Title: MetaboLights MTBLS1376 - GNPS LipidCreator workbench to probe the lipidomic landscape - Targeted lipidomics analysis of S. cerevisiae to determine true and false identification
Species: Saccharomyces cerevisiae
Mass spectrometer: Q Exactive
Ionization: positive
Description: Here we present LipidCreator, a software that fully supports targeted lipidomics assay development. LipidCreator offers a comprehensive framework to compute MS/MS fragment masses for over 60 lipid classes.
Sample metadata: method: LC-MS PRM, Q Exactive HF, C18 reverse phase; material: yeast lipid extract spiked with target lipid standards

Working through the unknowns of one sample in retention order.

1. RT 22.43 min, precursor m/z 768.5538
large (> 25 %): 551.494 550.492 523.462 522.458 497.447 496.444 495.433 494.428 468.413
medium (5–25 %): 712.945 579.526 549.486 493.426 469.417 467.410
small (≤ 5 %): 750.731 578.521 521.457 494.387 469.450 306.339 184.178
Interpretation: Ion formula probably C43H79NO8P+.

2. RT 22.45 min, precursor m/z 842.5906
large (> 25 %): 571.472 [C37H63O4+] 569.457 [C37H61O4+] 521.456 [C33H61O4+] 495.440 [C31H59O4+]
medium (5–25 %): 712.675 653.551 [C43H73O4+] 625.516 [C34H74O7P+] 597.490 [C39H65O4+] 549.488 [C35H65O4+] 547.473 [C35H63O4+] 313.253 [C22H33O+] 311.258 [C19H35O3+] 287.237 [C20H31O+] 285.242 [C17H33O3+] 269.227 [C20H29+] 203.179 [C15H23+] 109.102 [C8H13+]
small (≤ 5 %): 541.425 295.243 [C22H31+] 237.221 [C16H29O+] 187.148 95.086
Interpretation: Ion formula probably C46H85NO10P+. Confidence 0.74.

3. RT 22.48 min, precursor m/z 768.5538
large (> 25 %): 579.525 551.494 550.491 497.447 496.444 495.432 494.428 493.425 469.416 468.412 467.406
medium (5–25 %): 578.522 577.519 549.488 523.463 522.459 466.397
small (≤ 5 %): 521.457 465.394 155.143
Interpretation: Tentatively the lipid PA 40:5 (C43H75O8P, [M+NH4]+).

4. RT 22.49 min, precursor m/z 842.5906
large (> 25 %): 571.471 [C37H63O4+] 569.457 [C37H61O4+] 521.456 [C33H61O4+] 495.441 [C31H59O4+]
medium (5–25 %): 730.275 712.086 694.363 625.519 [C41H69O4+] 597.491 547.471 543.522 523.472 [C33H63O4+] 503.841 464.922 382.800 311.258 [C19H35O3+] 287.237 [C20H31O+] 229.739 203.180 [C15H23+] 184.073 [C5H15NO4P+] 154.992 128.957
Interpretation: Ion formula probably C46H85NO10P+. Confidence 0.74.

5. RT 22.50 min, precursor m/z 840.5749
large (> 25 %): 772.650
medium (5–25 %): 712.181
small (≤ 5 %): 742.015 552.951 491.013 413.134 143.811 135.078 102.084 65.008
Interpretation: Ion formula probably C46H83NO10P+. Some main peaks are unassigned, so the spectrum may be mixed.

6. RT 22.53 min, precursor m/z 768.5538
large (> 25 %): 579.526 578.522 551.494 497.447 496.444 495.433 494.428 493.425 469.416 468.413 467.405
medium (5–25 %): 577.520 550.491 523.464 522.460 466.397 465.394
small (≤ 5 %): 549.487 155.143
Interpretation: Tentatively the lipid PA 40:5 (C43H75O8P, [M+NH4]+).

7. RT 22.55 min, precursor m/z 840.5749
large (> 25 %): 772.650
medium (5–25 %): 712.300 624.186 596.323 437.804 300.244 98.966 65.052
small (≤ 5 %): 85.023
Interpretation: Ion formula probably C46H83NO10P+. Some main peaks are unassigned, so the spectrum may be mixed.

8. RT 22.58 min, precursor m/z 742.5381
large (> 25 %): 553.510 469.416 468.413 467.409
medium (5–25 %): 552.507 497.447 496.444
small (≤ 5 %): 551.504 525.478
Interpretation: Ion formula probably C41H77NO8P+. The call may need more than this one scan.

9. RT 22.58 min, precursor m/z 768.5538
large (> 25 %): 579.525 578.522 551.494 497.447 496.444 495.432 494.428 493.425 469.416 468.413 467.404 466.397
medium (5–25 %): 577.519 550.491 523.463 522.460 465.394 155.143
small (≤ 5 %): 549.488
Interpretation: Tentatively the lipid PA 40:5 (C43H75O8P, [M+NH4]+).

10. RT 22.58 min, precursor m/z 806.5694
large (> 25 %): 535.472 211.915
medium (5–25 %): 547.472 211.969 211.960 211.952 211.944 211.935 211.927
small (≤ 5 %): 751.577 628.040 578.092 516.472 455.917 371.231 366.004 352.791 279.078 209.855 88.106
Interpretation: Ion formula probably C46H81NO8P+. Some main peaks are unassigned, so the spectrum may be mixed.

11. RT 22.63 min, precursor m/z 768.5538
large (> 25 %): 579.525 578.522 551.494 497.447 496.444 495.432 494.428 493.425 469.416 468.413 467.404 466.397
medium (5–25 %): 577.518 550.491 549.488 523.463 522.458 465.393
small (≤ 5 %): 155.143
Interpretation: Tentatively the lipid PA 40:5 (C43H75O8P, [M+NH4]+).

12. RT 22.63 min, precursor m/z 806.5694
large (> 25 %): 547.472 [C35H63O4+] 535.472 [C34H63O4+]
medium (5–25 %): 561.487 [C36H65O4+] 549.488 [C35H65O4+] 533.457 [C34H61O4+] 521.458 [C33H61O4+] 507.440 [C32H59O4+]
Interpretation: Ion formula probably C46H81NO8P+. A better scan would help confirm this. Confidence 0.73.

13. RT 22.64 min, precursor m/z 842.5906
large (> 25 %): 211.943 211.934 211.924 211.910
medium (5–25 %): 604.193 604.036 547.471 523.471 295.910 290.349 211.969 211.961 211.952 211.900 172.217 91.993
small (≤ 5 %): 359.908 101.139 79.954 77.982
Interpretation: Ion formula probably C46H85NO10P+. A better scan would help confirm this. Some main peaks are unassigned, so the spectrum may be mixed.

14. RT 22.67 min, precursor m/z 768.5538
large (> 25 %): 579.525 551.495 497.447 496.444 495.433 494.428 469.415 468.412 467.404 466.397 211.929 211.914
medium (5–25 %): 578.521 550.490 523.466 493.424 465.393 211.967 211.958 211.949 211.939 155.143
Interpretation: Tentatively the lipid PA 40:5 (C43H75O8P, [M+NH4]+).

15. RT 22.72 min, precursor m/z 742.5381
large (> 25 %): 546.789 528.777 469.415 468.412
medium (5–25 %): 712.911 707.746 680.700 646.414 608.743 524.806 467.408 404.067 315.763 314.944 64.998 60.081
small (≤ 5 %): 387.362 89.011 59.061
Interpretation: Ion formula probably C41H77NO8P+. The call may need more than this one scan. Some main peaks are unassigned, so the spectrum may be mixed.

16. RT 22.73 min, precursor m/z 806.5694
large (> 25 %): 549.488 [C35H65O4+] 547.472 [C35H63O4+] 535.472 [C34H63O4+] 533.456 [C34H61O4+]
medium (5–25 %): 561.488 [C36H65O4+] 521.456 [C33H61O4+] 507.441 [C32H59O4+]
small (≤ 5 %): 237.221
Interpretation: Ion formula probably C46H81NO8P+. A better scan would help confirm this. Confidence 0.73.

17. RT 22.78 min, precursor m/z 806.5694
large (> 25 %): 549.488 [C35H65O4+] 547.472 [C35H63O4+] 535.472 [C34H63O4+] 533.456 [C34H61O4+]
medium (5–25 %): 561.488 [C36H65O4+] 521.457 [C33H61O4+] 507.442 [C32H59O4+]
small (≤ 5 %): 237.221 [C16H29O+]
Interpretation: Ion formula probably C46H81NO8P+. A better scan would help confirm this. Confidence 0.71.

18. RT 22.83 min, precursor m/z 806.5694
large (> 25 %): 549.488 [C35H65O4+] 547.473 [C35H63O4+] 535.472 [C34H63O4+] 533.456 [C34H61O4+]
medium (5–25 %): 788.811 712.682 561.484 521.457 [C33H61O4+] 373.332 [C22H45O4+] 352.065 348.665 143.028 130.002 70.921 68.087 68.039 68.013 [C3H2NO+] 65.067
small (≤ 5 %): 74.090 74.049
Interpretation: Ion formula probably C46H81NO8P+. A better scan would help confirm this. Confidence 0.71.

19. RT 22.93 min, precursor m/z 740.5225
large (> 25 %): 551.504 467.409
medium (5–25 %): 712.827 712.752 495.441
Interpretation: Formula candidates: C41H75NO8P+ (score 0.73, explains 61%). The first would be C41H74NO8P as [M+H]+. If C41H75NO8P+: assigned ions: 551.504 C35H67O4+, 495.441 C31H59O4+, 467.409 C29H55O4+.

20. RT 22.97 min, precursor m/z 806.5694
large (> 25 %): 771.721 423.383 [C27H51O3+] 211.923
medium (5–25 %): 211.951 211.942 211.909
small (≤ 5 %): 211.967 211.959
Interpretation: Ion formula probably C46H81NO8P+. Confidence 0.72.

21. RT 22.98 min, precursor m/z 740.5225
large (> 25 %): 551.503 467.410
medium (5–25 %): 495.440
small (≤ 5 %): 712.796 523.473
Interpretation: Formula candidates: C41H75NO8P+ (score 0.76, explains 53%). The first would be C41H74NO8P as [M+H]+. If C41H75NO8P+: fragment formulas: 551.503 C35H67O4+, 495.440 C31H59O4+, 467.410 C29H55O4+.

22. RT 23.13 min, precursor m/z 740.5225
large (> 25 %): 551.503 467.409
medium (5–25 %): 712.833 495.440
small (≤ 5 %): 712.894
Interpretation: Formula candidates: C41H75NO8P+ (score 0.65, explains 66%). The first would be C41H74NO8P as [M+H]+. If C41H75NO8P+: peaks explained: 551.503 C35H67O4+, 495.440 C31H59O4+, 467.409 C29H55O4+.
